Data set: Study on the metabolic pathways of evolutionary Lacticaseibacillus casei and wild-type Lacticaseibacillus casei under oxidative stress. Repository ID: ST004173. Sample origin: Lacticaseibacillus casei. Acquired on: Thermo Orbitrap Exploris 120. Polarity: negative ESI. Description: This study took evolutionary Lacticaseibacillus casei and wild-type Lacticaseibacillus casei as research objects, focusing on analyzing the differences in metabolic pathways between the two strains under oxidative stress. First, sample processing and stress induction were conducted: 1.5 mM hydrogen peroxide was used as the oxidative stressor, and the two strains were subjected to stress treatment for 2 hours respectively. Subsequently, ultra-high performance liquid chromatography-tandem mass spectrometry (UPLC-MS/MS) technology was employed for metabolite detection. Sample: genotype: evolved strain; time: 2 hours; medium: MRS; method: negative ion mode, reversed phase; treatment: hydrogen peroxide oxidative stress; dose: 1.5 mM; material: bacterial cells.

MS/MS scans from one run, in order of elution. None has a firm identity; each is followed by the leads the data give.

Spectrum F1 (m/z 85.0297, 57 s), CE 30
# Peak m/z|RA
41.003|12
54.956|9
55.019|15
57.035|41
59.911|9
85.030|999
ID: Ion C4H5O2-, likely [M-H]- of C4H6O2; structure open.
Peak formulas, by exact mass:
41.003 C2HO- loss of C2H4O
55.019 C3H3O- loss of CH2O
57.035 C3H5O- loss of CO
85.030 C4H5O2- (precursor)
Chance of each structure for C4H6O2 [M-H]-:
Methacrylic acid, C=C(C)C(=O)O, p=0.22
5-oxabicyclo[2.1.0]pentan-1-ol, OC12CCC1O2, p=0.08
Cyclopropane carboxylic acid, O=C(O)C1CC1, p=0.05
other, p=0.65

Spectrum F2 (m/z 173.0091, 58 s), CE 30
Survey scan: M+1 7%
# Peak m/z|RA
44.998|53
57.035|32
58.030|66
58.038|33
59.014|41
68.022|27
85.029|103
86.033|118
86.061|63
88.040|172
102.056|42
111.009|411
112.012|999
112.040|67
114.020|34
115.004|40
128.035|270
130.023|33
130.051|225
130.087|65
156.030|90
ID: Ion C6H5O6-, likely [M-H]- of C6H6O6; structure open. Some main peaks are unassigned, so the spectrum may be mixed.

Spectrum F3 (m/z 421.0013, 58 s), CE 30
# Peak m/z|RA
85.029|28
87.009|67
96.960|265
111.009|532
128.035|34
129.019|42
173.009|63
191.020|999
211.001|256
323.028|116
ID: Low-mass fragments fit 173.009 C6H5O6-, 111.009 C5H3O3-, 87.009 C3H3O3-. Tentative formulas, best first: C15H10N4O7PS-, score 0.10. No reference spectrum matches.

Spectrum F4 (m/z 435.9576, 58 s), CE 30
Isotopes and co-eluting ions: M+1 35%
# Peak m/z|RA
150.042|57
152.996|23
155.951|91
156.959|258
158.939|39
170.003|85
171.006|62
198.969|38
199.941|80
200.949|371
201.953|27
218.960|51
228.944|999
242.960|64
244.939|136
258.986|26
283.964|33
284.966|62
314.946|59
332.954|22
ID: Likely inorganic or metal-containing ion.

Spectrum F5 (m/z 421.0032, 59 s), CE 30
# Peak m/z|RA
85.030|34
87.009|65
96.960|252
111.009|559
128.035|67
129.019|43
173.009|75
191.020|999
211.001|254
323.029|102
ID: Low-mass fragments fit 173.009 C6H5O6-, 128.035 C5H6NO3-, 111.009 C5H3O3-, 87.009 C3H3O3-. Tentative formulas, best first: C13H15N2O8P2S-, score 0.10. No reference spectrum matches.

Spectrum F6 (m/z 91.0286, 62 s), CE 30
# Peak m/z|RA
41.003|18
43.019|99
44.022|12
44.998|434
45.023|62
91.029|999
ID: Low-mass fragments fit 43.019 C2H3O-. No confident formula. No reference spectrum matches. The spectrum may be mixed.

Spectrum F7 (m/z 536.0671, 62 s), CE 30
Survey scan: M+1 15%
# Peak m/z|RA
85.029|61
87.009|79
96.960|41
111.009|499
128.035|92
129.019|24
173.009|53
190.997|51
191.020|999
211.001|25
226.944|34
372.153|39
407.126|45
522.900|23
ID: Ion C16H19N5O14P-, likely [M-H]- of C16H20N5O14P; structure open.
Peak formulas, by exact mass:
85.029 C4H5O2-
87.009 C3H3O3-
111.009 C5H3O3-
128.035 C5H6NO3-
173.009 C6H5O6-
191.020 C6H7O7-
Chance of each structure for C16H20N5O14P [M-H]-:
Nc1nc2c(ncn2C2OC(COP(=O)(O)OC(=O)CC(O)(CC(=O)O)C(=O)O)C(O)C2O)c(=O)[nH]1 (in silico), p=0.16
other, p=0.84

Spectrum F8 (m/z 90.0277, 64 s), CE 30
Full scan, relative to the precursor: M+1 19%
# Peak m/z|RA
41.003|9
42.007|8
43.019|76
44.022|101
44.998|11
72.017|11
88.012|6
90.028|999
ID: Ion formula C3H5O3-; adduct and structure open. What was isolated is the M+1 isotope of that ion.
